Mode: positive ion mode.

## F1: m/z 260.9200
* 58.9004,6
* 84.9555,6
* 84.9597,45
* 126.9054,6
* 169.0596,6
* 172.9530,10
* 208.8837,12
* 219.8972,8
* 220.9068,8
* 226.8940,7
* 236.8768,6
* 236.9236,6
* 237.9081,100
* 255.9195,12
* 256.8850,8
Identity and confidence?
Likely inorganic or metal-containing ion. Retention time: 724 s.

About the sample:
Acquired on: Q Exactive
Sample: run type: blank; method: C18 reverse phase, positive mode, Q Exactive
Data set: ONR Primary - Stool
Accession: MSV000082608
